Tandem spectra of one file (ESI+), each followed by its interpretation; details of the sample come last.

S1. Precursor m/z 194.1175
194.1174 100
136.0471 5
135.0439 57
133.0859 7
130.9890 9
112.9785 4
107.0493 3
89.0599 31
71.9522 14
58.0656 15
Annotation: Tentative composition C11H16NO2+. The call may need more than this one scan. Retention time: 1686 s.
Structure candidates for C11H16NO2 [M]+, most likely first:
  (4-carboxyphenyl)methyl-trimethylazanium, C[N+](C)(C)Cc1ccc(C(=O)O)cc1 (0.30)
  none of these (0.70)
Annotated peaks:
  58.0656: C3H8N+
  107.0493: C7H7O+
  135.0439: C8H7O2+
  194.1174: C11H16NO2+ precursor

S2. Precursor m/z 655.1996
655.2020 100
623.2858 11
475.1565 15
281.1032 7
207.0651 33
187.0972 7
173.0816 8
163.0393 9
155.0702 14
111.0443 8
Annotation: Ranked ion formulas (unconfirmed): C31H36NaO14+ (score 0.18, explains 72%). Small ions: 111.0443 C6H7O2+. Retention time: 1691 s.

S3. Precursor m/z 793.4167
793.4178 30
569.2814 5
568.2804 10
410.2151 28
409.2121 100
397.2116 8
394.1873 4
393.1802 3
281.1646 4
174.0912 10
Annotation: C46H57N4O8+; most likely C46H56N4O8 as [M+H]+. No structure assigned. Retention time: 1692 s.
Annotated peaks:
  174.0912: C11H12NO+
  394.1873: C20H28NO7+
  397.2116: C23H29N2O4+
  409.2121: C24H29N2O4+
  568.2804: C34H38N3O5+
  793.4178: C46H57N4O8+ precursor

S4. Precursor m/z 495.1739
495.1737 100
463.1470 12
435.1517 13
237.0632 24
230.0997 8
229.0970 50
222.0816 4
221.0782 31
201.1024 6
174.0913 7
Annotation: Losses from the precursor: CH4O to 463.1470, C2H4O2 to 435.1517. Retention time: 1692 s.

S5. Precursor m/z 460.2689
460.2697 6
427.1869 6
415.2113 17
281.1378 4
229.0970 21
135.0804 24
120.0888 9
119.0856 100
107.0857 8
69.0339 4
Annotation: Losses from the precursor: C2H7N to 415.2113. Small ions: 119.0856 C9H11+, 107.0857 C8H11+. Retention time: 1698 s.

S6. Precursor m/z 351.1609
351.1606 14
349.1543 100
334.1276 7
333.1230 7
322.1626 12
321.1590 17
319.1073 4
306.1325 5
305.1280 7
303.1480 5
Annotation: Tentative composition C21H21N2O3+. What was isolated is the M+2 isotope of that ion. Retention time: 1700 s.

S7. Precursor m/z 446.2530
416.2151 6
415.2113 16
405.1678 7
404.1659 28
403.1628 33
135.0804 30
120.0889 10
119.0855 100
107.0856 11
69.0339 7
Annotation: C25H36NO6+; most likely C25H32O6 as [M+NH4]+. No structure assigned. Retention time: 1701 s.
Structure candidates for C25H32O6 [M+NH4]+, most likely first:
  Cc1ccc(C2OC(C(O)CO)C3OC(c4ccc(C)c(C)c4)OC(C)C3O2)cc1C (0.13)
  Cc1ccc(C2OC3COC(c4ccc(C(C)C)cc4)OC3C(C(O)CO)O2)cc1C (0.09)
  Cc1ccc(C2OCC3OC(c4ccc(C(C)C)cc4)OC(C(O)CO)C3O2)cc1C (0.05)
  none of these (0.73)
Annotated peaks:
  69.0339: C4H5O+
  107.0856: C8H11+
  119.0855: C9H11+
  135.0804: C9H11O+
  415.2113: C24H31O6+

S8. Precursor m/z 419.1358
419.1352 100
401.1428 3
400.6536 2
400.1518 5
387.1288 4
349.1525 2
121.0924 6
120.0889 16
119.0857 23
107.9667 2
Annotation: C22H24KN2O4+; most likely C22H24N2O4 as [M+K]+. No structure assigned. This ion alone may not settle the call. Retention time: 1702 s.
Annotated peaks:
  119.0857: C9H11+
  419.1352: C22H24KN2O4+ precursor

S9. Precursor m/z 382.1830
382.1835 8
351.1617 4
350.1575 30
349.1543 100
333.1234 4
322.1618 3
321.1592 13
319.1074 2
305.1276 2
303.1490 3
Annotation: C22H25N2O4+; most likely C22H24N2O4 as [M+H]+. No structure assigned. What was isolated is the M+1 isotope of that ion. Retention time: 1702 s.

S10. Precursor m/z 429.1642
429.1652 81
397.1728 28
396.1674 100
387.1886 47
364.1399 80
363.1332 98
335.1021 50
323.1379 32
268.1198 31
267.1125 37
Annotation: Losses from the precursor: C6H10O5 to 267.1125. Retention time: 1703 s.

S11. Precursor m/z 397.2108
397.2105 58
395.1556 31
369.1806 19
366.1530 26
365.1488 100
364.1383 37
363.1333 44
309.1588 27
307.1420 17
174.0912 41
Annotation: Composition C23H29N2O4+; not identified further. A better scan would help confirm this. Retention time: 1703 s.

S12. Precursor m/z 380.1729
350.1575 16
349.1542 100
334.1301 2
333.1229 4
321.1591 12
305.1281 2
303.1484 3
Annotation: No confident match or formula. Retention time: 1704 s.

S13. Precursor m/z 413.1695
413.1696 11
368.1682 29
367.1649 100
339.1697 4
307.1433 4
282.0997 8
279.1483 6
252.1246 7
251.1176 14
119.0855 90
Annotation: C22H25N2O6+; most likely C22H24N2O6 as [M+H]+. No structure assigned. Retention time: 1704 s.
Annotated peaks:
  119.0855: C9H11+
  251.1176: C16H15N2O+
  252.1246: C13H18NO4+
  279.1483: C18H19N2O+
  339.1697: C20H23N2O3+
  367.1649: C21H23N2O4+
  413.1696: C22H25N2O6+ precursor

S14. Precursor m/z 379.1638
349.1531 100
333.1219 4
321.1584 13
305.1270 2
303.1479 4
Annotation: C22H23N2O4+; most likely C22H22N2O4 as [M+H]+. No structure assigned. Retention time: 1704 s.
Annotated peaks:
  321.1584: C20H21N2O2+
  349.1531: C21H21N2O3+

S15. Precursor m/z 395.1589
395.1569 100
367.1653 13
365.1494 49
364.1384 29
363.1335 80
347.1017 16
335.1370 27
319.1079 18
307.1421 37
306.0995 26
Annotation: Losses from the precursor: CO to 367.1653, CH2O to 365.1494, CH4O to 363.1335, C2H4O2 to 335.1370. Retention time: 1706 s.

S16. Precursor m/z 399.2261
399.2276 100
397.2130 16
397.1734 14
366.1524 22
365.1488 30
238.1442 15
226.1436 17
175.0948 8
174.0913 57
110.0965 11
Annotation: [M+H]+ of C23H30N2O4; probably Mitragynine, CCC1CN2CCc3c([nH]c4cccc(OC)c34)C2CC1C(=COC)C(=O)OC or a near isomer. Retention time: 1706 s.
Structure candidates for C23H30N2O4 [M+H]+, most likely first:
  Mitragynine, CCC1CN2CCc3c([nH]c4cccc(OC)c34)C2CC1C(=COC)C(=O)OC (0.48)
  none of these (0.52)
Annotated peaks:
  110.0965: C7H12N+
  174.0913: C11H12NO+
  226.1436: C12H20NO3+
  238.1442: C13H20NO3+
  399.2276: C23H31N2O4+ precursor

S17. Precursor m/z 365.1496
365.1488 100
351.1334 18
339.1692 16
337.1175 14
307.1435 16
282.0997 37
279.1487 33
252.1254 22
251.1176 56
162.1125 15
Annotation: Tentative composition C21H21N2O4+. Retention time: 1706 s.
Annotated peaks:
  251.1176: C16H15N2O+
  252.1254: C16H16N2O+•
  279.1487: C18H19N2O+
  282.0997: C16H14N2O3+•
  307.1435: C19H19N2O2+
  337.1175: C19H17N2O4+
  351.1334: C20H19N2O4+
  365.1488: C21H21N2O4+ precursor

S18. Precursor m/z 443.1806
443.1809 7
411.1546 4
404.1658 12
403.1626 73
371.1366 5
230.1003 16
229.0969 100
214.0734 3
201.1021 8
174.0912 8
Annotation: No annotation. Retention time: 1707 s.

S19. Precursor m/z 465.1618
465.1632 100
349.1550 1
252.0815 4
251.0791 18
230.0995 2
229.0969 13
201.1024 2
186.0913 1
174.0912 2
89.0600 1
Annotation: Ranked ion formulas (unconfirmed): C20H25N4O9+ (score 0.23, explains 80%). Small ions: 89.0600 C4H9O2+. Retention time: 1708 s.

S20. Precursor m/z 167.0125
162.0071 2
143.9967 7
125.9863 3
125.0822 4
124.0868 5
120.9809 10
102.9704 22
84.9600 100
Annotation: Likely inorganic or metal-containing ion. Retention time: 1709 s.

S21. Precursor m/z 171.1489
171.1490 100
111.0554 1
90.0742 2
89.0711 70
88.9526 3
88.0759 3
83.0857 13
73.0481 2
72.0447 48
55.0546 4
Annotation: C9H19N2O+; most likely C9H18N2O as [M+H]+. No structure assigned. Retention time: 1712 s.
Structure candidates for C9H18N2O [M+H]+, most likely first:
  3-Cyclohexyl-1,1-dimethylurea, CN(C)C(=O)NC1CCCCC1 (0.14)
  none of these (0.86)
Annotated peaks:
  55.0546: C4H7+
  72.0447: C3H6NO+
  83.0857: C6H11+
  88.0759: C4H10NO+
  89.0711: C3H9N2O+
  171.1490: C9H19N2O+ precursor

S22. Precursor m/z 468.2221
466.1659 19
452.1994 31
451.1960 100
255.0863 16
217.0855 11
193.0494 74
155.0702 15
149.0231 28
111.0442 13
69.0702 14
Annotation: C23H34NO9+; most likely C23H30O9 as [M+NH4]+. No structure assigned. Likely class: Carboxylic acids and derivatives. Retention time: 1712 s.
Annotated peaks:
  69.0702: C5H9+
  111.0442: C6H7O2+
  149.0231: C8H5O3+
  155.0702: C8H11O3+
  193.0494: C10H9O4+
  217.0855: C13H13O3+
  255.0863: C12H15O6+
  451.1960: C23H31O9+

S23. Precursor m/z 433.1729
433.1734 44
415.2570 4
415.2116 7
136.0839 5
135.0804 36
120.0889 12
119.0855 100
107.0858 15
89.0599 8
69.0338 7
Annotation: Small ions: 119.0855 C9H11+, 107.0858 C8H11+, 89.0599 C4H9O2+, 69.0338 C4H5O+. Retention time: 1715 s.

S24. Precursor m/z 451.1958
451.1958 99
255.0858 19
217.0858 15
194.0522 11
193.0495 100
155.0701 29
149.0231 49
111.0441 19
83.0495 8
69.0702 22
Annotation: Tentative composition C23H31O9+. This ion alone may not settle the call. Retention time: 1717 s.
Annotated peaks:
  69.0702: C5H9+
  83.0495: C5H7O+
  111.0441: C6H7O2+
  149.0231: C8H5O3+
  155.0701: C8H11O3+
  193.0495: C10H9O4+
  217.0858: C13H13O3+
  255.0858: C12H15O6+
  451.1958: C23H31O9+ precursor

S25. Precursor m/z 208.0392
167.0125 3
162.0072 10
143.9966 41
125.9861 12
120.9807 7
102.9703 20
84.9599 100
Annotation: Likely calcium adduct ion: CaC7H10N3O2+. Retention time: 1718 s.

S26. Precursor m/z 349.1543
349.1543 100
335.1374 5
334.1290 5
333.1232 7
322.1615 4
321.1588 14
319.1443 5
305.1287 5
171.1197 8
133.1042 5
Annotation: Tentative composition C21H21N2O3+. Retention time: 1718 s.
Annotated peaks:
  305.1287: C19H17N2O2+
  319.1443: C20H19N2O2+
  321.1588: C20H21N2O2+
  333.1232: C20H17N2O3+
  335.1374: C20H19N2O3+
  349.1543: C21H21N2O3+ precursor

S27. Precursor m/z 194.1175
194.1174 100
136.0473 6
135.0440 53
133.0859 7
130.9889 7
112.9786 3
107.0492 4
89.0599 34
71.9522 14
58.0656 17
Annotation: Tentative composition C11H16NO2+. The call may need more than this one scan. Retention time: 1721 s.
Annotated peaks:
  58.0656: C3H8N+
  107.0492: C7H7O+
  135.0440: C8H7O2+
  194.1174: C11H16NO2+ precursor

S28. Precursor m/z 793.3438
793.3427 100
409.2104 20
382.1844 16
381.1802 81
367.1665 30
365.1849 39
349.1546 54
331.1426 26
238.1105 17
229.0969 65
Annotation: Tentative composition C44H49N4O10+. Retention time: 1721 s.
Structure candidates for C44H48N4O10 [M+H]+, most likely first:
  CCC12C=CC(C34OC3C3(CC)CC(C(=O)OC)=C5Nc6cc(OC)c(O)cc6C56CCN(C4=O)C63)N3CCC4(C(=C(C(=O)OC)C1)Nc1cc(OC)c(O)cc14)C32 (0.18)
  none of these (0.82)
Annotated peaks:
  229.0969: C13H13N2O2+
  238.1105: C15H14N2O+•
  331.1426: C21H19N2O2+
  365.1849: C22H25N2O3+
  367.1665: C21H23N2O4+
  381.1802: C22H25N2O4+
  793.3427: C44H49N4O10+ precursor

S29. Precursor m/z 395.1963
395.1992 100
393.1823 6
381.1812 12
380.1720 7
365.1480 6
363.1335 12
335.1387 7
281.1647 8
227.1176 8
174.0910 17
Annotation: C23H27N2O4+; most likely C23H26N2O4 as [M+H]+. No structure assigned. Retention time: 1724 s.
Annotated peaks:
  174.0910: C11H12NO+
  227.1176: C14H15N2O+
  281.1647: C18H21N2O+
  335.1387: C20H19N2O3+
  365.1480: C21H21N2O4+
  380.1720: C22H24N2O4+•
  381.1812: C22H25N2O4+
  395.1992: C23H27N2O4+ precursor

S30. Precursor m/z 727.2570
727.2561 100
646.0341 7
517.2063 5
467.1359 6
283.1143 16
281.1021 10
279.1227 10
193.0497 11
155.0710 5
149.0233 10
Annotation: Ranked ion formulas (unconfirmed): C35H44NaO15+ (score 0.10, explains 73%). Small ions: 155.0710 C8H11O3+. Retention time: 1729 s.

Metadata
Source: Mitragyna speciosa
Mass spectrometer: Q Exactive Plus
Sample metadata: strain: red vein; material: leaf; method: positive mode, Q Exactive Plus
Title: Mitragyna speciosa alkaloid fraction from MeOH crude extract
